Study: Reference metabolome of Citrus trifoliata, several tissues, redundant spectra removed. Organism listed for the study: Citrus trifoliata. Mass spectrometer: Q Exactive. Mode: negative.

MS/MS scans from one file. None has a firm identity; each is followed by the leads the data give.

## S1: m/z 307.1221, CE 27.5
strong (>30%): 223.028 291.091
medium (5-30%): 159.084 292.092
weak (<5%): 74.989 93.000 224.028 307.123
Ranked ion formulas (unconfirmed): C16H20ClN2O2-, score 0.40.

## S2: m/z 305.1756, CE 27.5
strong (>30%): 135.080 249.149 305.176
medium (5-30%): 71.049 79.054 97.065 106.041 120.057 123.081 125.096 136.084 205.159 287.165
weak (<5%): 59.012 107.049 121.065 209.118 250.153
Losses from the precursor: H2O to 287.165. Low-mass fragments fit 120.057 C6H6N3-, 106.041 C5H4N3-.

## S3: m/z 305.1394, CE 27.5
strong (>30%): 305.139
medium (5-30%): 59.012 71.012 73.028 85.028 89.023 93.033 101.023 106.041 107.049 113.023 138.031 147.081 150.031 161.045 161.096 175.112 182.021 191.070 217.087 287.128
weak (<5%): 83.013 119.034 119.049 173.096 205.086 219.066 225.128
Ion formula C17H21O5-; adduct and structure open.

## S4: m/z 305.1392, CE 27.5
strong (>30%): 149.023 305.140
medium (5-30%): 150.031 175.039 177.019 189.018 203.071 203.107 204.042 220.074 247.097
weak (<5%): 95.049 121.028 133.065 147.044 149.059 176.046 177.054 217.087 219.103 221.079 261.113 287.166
Likely formula C17H22O5 ([M-H]-, ion C17H21O5-).

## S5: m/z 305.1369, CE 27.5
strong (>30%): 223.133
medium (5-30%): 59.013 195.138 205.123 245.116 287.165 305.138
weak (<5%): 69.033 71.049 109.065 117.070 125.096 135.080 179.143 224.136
Losses from the precursor: C2H4O2 to 245.116.

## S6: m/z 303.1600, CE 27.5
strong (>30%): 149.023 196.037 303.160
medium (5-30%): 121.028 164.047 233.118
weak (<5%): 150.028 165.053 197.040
Ion formula C18H23O4-; adduct and structure open.

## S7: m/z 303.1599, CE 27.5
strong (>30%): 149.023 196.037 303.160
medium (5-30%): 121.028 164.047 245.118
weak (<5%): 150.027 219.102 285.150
Ion formula C18H23O4-; adduct and structure open.

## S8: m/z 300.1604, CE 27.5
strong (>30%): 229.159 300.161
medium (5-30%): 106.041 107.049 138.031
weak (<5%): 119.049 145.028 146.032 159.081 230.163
Ion formula probably C18H22NO3-.
Peak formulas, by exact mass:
  229.159 = C16H21O- (C2HNO2 lost)
  300.161 = C18H22NO3- precursor

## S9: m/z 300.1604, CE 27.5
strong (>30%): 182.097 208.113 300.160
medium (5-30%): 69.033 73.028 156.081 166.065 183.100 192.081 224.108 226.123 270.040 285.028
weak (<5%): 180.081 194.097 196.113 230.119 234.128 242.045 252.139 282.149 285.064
Ion formula C18H22NO3-; adduct and structure open.

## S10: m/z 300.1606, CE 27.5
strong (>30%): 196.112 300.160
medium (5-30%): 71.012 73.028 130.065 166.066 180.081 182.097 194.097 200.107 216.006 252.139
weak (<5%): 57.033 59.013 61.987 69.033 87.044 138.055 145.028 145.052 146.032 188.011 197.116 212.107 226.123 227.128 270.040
Ion formula C18H22NO3-; adduct and structure open.

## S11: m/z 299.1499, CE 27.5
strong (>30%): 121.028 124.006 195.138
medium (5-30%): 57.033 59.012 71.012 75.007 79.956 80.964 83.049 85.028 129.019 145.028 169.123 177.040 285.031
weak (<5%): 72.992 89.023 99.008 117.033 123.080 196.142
Likely formula C15H24O6 ([M-H]-, ion C15H23O6-).

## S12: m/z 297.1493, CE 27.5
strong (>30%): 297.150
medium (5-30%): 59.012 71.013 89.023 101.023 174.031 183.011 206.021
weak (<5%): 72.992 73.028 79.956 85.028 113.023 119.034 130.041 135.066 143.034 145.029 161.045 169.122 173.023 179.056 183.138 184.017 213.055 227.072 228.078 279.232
Ion formula probably C19H21O3-.

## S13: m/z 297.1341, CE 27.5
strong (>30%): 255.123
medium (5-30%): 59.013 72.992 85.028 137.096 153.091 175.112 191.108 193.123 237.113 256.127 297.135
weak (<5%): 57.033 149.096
Ion formula probably C15H21O6-. This spectrum alone may not be enough to confirm it.
Peak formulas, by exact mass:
  191.108 = C12H15O2- (C3H6O4 lost)
  193.123 = C12H17O2- (C3H4O4 lost)
  237.113 = C13H17O4- (C2H4O2 lost)
  255.123 = C13H19O5- (C2H2O lost)
  297.135 = C15H21O6- precursor

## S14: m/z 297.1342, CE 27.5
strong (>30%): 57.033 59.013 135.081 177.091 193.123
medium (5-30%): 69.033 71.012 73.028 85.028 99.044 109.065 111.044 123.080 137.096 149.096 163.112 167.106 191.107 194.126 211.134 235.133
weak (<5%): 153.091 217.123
Losses from the precursor: C3H2O3 to 211.134, C6H10O5 to 135.081.

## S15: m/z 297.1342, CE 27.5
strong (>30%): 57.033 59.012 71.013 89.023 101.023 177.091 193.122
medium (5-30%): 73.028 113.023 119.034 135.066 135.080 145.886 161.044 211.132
Ion formula probably C15H21O6-.

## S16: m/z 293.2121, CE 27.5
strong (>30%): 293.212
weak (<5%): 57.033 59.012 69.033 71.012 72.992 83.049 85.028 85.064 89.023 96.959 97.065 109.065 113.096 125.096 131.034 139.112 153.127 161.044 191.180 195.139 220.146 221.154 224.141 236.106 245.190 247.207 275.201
Ion formula probably C18H29O3-.

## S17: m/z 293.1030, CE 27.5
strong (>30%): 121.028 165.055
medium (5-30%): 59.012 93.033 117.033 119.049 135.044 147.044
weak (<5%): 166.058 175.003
Ion formula probably C15H17O6-.

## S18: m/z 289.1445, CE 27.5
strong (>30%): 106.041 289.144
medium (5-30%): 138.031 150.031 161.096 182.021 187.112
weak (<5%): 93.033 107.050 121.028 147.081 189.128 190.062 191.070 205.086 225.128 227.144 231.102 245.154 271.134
Likely formula C17H22O4 ([M-H]-, ion C17H21O4-).

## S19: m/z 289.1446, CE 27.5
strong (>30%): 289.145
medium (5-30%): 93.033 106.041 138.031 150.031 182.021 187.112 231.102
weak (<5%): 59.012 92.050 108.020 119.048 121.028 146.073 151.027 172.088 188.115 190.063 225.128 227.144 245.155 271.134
Likely formula C17H22O4 ([M-H]-, ion C17H21O4-).
